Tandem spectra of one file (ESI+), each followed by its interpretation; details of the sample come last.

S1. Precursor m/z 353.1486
S (above 40% of base peak): 219.054 237.065 [C14H9N2O2+] 307.142 [C19H19N2O2+ (loss of CH2O2)]
M (10-40%): 157.084 173.048 191.057 207.055 [C13H7N2O+] 220.055 353.148 [C20H21N2O4+ precursor]
W (below 10%): 115.002 [C4H3O4+] 157.108 158.091 171.033 175.037 [C10H7O3+] 182.899 183.203 189.041 189.080 192.067 [C10H10NO3+] 193.120 208.060 [C10H10NO4+] 209.070 [C13H9N2O+] 217.050 [C12H9O4+] 219.108 223.108 [C11H15N2O3+] 234.045 238.064 239.065 243.162 299.090 305.116 308.149 308.784 309.157 [C19H21N2O2+ (loss of CO2)] 317.106 337.217
Assignment: Best ion formula, uncertain: C20H21N2O4+. Observed at 3.8 min.

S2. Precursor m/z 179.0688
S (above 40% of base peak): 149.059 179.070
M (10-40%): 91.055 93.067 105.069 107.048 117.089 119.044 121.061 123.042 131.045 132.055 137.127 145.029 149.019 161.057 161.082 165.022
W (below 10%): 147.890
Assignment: Composition C10H11O3+; not identified further. This scan alone may not settle the call. Observed at 3.6 min.

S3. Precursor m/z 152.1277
S (above 40% of base peak): 117.090 [C6H13O2+ (loss of H2O + NH3)] 135.102 [C6H15O3+ (loss of NH3)]
M (10-40%): 136.103 152.128 [C6H18NO3+ precursor]
W (below 10%): 86.929 91.055 95.047 95.086 107.087 109.059 117.134 118.094 119.872 120.042 134.963 136.978
Assignment: Ion C6H18NO3+, likely [M+NH4]+ of C6H14O3; structure open. Class: Organooxygen compounds. Observed at 3.8 min.
Ranked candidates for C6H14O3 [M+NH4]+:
  1,1'-oxydi-2-propanol, CC(O)COCC(C)O, p=0.17
  poly(propylene glycol) macromolecule, CC(O)COC(C)CO, p=0.12
  3-(3-hydroxypropoxy)propan-1-ol, OCCCOCCCO, p=0.07
  not listed, p=0.64

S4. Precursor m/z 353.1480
S (above 40% of base peak): 191.058 219.054 237.065 [C14H9N2O2+] 307.142 [C19H19N2O2+ (loss of CH2O2)]
M (10-40%): 157.080 171.033 173.047 189.042 192.061 206.135 207.060 209.065
W (below 10%): 87.042 112.993 131.000 133.015 154.073 156.177 174.045 215.881 220.058 238.075 240.075 241.265 247.074 [C17H11O2+] 261.125 [C14H17N2O3+ (loss of C6H4O)] 274.232 279.102 [C18H15O3+ (loss of C2H6N2O)] 306.131 307.185 308.142 308.176 313.099 313.127 335.172 337.170
Assignment: Best ion formula, uncertain: C20H21N2O4+. Observed at 3.7 min.

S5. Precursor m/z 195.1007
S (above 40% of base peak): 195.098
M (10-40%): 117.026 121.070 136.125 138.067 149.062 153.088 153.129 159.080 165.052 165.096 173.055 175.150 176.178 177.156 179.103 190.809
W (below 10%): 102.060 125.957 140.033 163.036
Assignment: Neutral losses: 2 H2O to 159.080. Observed at 3.9 min.

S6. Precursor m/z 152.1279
S (above 40% of base peak): 117.090 [C6H13O2+ (loss of H2O + NH3)] 135.101 [C6H15O3+ (loss of NH3)]
M (10-40%): 136.106 152.125
W (below 10%): 81.066 89.057 91.916 97.003 97.103 99.077 106.995 109.063 109.103 118.094 125.010 125.055 137.097 137.152
Assignment: Ion C6H18NO3+, likely [M+NH4]+ of C6H14O3; structure open. This scan alone may not settle the call. Observed at 3.6 min.
Ranked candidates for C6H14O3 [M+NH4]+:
  1,1'-oxydi-2-propanol, CC(O)COCC(C)O, p=0.12
  poly(propylene glycol) macromolecule, CC(O)COC(C)CO, p=0.09
  3-(3-hydroxypropoxy)propan-1-ol, OCCCOCCCO, p=0.05
  not listed, p=0.74

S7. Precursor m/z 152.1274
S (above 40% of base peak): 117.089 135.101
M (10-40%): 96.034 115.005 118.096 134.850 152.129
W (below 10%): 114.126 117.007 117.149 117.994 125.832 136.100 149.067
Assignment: Best ion formula, uncertain: C6H18NO3+. This scan alone may not settle the call. Observed at 3.9 min.

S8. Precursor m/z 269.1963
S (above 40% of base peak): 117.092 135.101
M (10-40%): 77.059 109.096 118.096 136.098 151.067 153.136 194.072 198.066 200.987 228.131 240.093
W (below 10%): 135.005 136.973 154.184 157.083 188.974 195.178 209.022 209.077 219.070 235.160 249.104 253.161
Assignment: Possibly a dimer of the ion at 135.101. Small ions: 135.101 C6H15O3+, 77.059 C3H9O2+. Observed at 3.7 min.

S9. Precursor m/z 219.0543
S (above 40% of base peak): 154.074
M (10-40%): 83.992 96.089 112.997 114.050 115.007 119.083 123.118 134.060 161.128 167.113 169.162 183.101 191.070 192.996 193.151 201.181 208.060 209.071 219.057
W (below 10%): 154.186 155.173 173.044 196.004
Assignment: Best ion formula, uncertain: C14H7N2O+. Possibly formed in the source. Much of the strong signal is not assigned to this ion. Observed at 3.8 min.

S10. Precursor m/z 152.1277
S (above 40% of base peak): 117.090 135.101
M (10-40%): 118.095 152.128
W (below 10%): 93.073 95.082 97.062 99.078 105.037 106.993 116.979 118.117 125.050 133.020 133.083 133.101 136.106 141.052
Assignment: Neutral losses: NH3 to 135.101, H2O + NH3 to 117.090. Small ions: 135.101 C6H15O3+. Observed at 3.6 min.

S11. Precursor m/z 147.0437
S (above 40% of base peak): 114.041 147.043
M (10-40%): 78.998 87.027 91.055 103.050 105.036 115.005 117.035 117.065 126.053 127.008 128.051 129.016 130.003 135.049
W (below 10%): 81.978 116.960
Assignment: Best ion formula, uncertain: C9H7O2+. This scan alone may not settle the call. Much of the strong signal is not assigned to this ion. Observed at 3.6 min.

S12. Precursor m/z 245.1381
S (above 40% of base peak): 209.117 [C12H17O3+ (loss of 2 H2O)] 227.129 [C12H19O4+ (loss of H2O)]
M (10-40%): 131.082 155.069 163.110 [C11H15O+ (loss of CH6O4)] 167.108 181.120 191.105 [C12H15O2+ (loss of 3 H2O)] 210.120 228.131
W (below 10%): 95.082 99.078 105.069 [C8H9+] 111.040 121.065 [C8H9O+] 121.100 [C9H13+] 123.077 130.059 130.080 147.081 [C10H11O+ (loss of C2H10O4)] 149.063 149.095 [C10H13O+ (loss of C2H8O4)] 153.057 153.129 154.070 167.069 [C9H11O3+ (loss of C3H10O2)] 173.097 [C12H13O+ (loss of H8O4)] 179.050 182.128 192.113 193.062 199.132 [C11H19O3+ (loss of CH2O2)] 209.022 210.156 217.021 241.136
Assignment: Best ion formula, uncertain: C12H21O5+. Observed at 3.7 min.

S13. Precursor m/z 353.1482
S (above 40% of base peak): 191.057 219.054 237.064 [C14H9N2O2+]
M (10-40%): 115.005 157.083 171.029 173.049 189.043 209.069 [C13H9N2O+] 219.135 220.055 239.064 307.143 [C19H19N2O2+ (loss of CH2O2)] 334.176
W (below 10%): 117.093 133.018 142.838 154.082 175.051 179.058 188.157 190.049 [C10H8NO3+] 192.066 [C10H10NO3+] 197.074 207.056 [C13H7N2O+] 218.841 219.101 [C13H15O3+] 221.052 238.070 247.087 [C16H11N2O+] 249.104 [C16H13N2O+] 265.059 [C15H9N2O3+ (loss of C5H12O)] 305.127 [C19H17N2O2+ (loss of CH4O2)] 308.148 309.154 335.169
Assignment: Best ion formula, uncertain: C20H21N2O4+. This scan alone may not settle the call. Observed at 3.7 min.

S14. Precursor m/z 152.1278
S (above 40% of base peak): 135.101 [C6H15O3+ (loss of NH3)]
M (10-40%): 117.092 [C6H13O2+ (loss of H2O + NH3)] 136.105 152.126 [C6H18NO3+ precursor]
W (below 10%): 93.067 94.073 99.084 109.061 109.103 110.064 111.086 114.041 118.096 124.114 136.123
Assignment: Best ion formula, uncertain: C6H18NO3+. This spectrum alone may not be enough to confirm it. Observed at 3.6 min.
Ranked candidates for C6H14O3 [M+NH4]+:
  1,1'-oxydi-2-propanol, CC(O)COCC(C)O, p=0.06
  2-(2-Ethoxyethoxy)ethanol, CCOCCOCCO, p=0.05
  not listed, p=0.89

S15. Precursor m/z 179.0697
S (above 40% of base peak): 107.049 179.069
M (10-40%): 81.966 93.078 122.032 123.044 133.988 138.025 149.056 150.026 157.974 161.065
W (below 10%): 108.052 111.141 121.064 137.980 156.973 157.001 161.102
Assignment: Composition C10H11O3+; not identified further. This scan alone may not settle the call. Observed at 3.6 min.

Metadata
Organism listed for the study: Homo sapiens
Instrument: maXis
Material: personal beauty product
Method: UPLC-Q-TOF maXis positive mode
Study: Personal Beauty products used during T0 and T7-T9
